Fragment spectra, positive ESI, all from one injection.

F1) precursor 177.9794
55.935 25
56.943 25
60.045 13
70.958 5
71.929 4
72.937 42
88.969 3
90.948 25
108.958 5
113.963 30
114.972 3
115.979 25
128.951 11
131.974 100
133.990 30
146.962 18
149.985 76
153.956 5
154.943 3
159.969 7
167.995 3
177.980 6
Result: Reads as inorganic or metal-containing ion. Confidence 0.80. Retention 24 s. Energy setting: 40.

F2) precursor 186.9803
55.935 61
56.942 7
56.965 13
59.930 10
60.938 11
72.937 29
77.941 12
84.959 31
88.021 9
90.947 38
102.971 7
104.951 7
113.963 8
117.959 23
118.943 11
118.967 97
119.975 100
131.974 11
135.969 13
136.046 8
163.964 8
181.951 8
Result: Reads as inorganic or metal-containing ion. Confidence 0.80. Retention 15 s. Energy setting: 40.

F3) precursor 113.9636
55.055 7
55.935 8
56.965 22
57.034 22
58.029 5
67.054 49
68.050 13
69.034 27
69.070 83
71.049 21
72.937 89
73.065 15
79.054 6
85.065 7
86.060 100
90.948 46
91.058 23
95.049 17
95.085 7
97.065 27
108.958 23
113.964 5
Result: Probably not a sample metabolite as such: iron adduct ion, FeC2H4NO+. Confidence 0.97. The spectrum may be mixed. Retention 16 s. Energy setting: 40.

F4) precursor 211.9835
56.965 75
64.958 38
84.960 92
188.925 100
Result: Reads as inorganic or metal-containing ion. Confidence 0.65. Retention 19 s. Energy setting: 40.

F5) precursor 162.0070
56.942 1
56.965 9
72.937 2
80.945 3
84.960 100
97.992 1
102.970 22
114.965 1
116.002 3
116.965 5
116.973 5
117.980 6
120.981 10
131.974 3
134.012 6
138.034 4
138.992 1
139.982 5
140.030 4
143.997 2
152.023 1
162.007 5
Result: Reads as metal adduct ion. Confidence 0.64. Retention 16 s. Energy setting: 40.

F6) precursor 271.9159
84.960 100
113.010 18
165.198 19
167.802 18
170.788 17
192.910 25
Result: Reads as inorganic or metal-containing ion. Confidence 0.65. Retention 25 s. Energy setting: 40.

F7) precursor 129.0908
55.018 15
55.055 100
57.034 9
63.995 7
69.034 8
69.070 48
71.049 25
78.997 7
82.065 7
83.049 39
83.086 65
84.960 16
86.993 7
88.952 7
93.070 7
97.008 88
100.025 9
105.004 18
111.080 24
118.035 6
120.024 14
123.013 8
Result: Likely formula C7H12O2 ([M+H]+, ion C7H13O2+). Confidence 0.87. Retention 18 s. Energy setting: 40.
Annotated peaks: m/z 55.018 C3H3O+ (C4H10O lost); m/z 55.055 C4H7+ (C3H6O2 lost); m/z 57.034 C3H5O+ (C4H8O lost); m/z 69.034 C4H5O+ (C3H8O lost); m/z 69.070 C5H9+ (C2H4O2 lost); m/z 71.049 C4H7O+ (C3H6O lost); m/z 83.049 C5H7O+ (C2H6O lost); m/z 83.086 C6H11+ (CH2O2 lost); m/z 93.070 C7H9+ (2 H2O lost); m/z 111.080 C7H11O+ (H2O lost)

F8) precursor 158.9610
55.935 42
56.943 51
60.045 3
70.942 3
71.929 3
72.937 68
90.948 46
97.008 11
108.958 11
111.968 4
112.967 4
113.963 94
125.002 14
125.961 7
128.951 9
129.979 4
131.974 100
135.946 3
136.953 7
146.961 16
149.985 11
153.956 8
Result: Reads as inorganic or metal-containing ion. Confidence 0.80. Retention 15 s. Energy setting: 40.

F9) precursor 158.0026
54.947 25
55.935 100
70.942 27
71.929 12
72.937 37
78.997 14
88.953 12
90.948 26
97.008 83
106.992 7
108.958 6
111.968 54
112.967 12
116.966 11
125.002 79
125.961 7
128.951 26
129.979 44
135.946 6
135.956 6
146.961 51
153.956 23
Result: Reads as inorganic or metal-containing ion. Confidence 0.80. Retention 17 s. Energy setting: 40.

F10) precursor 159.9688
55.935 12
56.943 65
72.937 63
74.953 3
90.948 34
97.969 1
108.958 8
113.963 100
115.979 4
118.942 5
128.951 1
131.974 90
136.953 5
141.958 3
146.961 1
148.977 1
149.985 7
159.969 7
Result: Reads as inorganic or metal-containing ion. Confidence 0.80. Retention 25 s. Energy setting: 40.

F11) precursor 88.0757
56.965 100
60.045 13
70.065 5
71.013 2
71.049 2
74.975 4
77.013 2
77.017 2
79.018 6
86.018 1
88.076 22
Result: Likely formula C4H9NO ([M+H]+, ion C4H10NO+). Much of the strong signal is not assigned to this ion. The spectrum may be mixed. Retention 19 s. Energy setting: 40.

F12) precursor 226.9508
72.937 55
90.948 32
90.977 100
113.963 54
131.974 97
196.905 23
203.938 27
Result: Reads as inorganic or metal-containing ion. Confidence 0.80. Retention 14 s. Energy setting: 40.

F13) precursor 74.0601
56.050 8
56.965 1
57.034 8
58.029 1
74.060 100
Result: Likely formula C3H7NO ([M+H]+, ion C3H8NO+). Confidence 0.99. Retention 18 s. Energy setting: 40.
Candidates for C3H7NO [M+H]+, with the chance of each: Aminoacetone, CC(=O)CN (0.43); Propanamide, CCC(N)=O (0.04); 3-Aminopropanal, NCCC=O (0.03); something else (0.50)
Annotated peaks: m/z 56.050 C3H6N+ (H2O lost); m/z 57.034 C3H5O+ (NH3 lost); m/z 58.029 C2H4NO+ (CH4 lost); m/z 74.060 C3H8NO+ (precursor)

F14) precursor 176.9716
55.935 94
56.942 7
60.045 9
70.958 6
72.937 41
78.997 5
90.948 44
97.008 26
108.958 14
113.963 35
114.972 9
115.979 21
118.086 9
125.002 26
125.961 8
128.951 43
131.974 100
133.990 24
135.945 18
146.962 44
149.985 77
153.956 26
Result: Reads as inorganic or metal-containing ion. Confidence 0.80. Retention 26 s. Energy setting: 40.

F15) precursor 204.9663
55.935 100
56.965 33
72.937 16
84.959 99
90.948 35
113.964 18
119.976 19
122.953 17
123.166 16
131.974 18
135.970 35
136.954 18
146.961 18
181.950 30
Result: Reads as inorganic or metal-containing ion. Confidence 0.80. Retention 14 s. Energy setting: 40.

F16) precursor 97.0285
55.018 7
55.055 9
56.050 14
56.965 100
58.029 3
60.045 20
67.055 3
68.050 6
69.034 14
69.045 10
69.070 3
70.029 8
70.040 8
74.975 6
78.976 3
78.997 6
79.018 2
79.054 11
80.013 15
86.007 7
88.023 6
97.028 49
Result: Ion formula probably C5H5O2+. The call may need more than this one scan. The spectrum may be mixed. Retention 16 s. Energy setting: 40.

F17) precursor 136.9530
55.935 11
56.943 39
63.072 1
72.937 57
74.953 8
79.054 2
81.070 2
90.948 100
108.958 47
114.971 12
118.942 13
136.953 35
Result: Reads as inorganic or metal-containing ion. Confidence 0.80. Retention 26 s. Energy setting: 40.

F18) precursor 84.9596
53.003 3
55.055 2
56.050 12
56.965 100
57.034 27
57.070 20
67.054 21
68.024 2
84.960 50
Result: Reads as inorganic or metal-containing ion. A better scan would help confirm this. Confidence 0.78. Retention 16 s. Energy setting: 40.

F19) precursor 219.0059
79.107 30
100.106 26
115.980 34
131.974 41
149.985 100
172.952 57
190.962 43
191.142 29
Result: Reads as inorganic or metal-containing ion. Confidence 0.80. Retention 25 s. Energy setting: 40.

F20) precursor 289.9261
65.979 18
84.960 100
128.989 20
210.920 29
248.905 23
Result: Reads as inorganic or metal-containing ion. Confidence 0.65. Retention 22 s. Energy setting: 40.

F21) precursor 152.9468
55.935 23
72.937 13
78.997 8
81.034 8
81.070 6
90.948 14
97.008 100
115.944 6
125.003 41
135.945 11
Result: Reads as inorganic or metal-containing ion. A better scan would help confirm this. Confidence 0.78. The spectrum may be mixed. Retention 26 s. Energy setting: 40.

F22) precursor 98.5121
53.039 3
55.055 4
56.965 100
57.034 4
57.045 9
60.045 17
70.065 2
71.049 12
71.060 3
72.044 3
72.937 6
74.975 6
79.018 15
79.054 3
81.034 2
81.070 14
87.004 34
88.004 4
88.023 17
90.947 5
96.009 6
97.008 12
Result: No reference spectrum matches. No confident formula. The spectrum may be mixed. Retention 15 s. Energy setting: 40.

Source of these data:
Sample origin: Canis lupus familiaris
Instrument: Thermo Q Exactive Orbitrap
Material: serum
Sample: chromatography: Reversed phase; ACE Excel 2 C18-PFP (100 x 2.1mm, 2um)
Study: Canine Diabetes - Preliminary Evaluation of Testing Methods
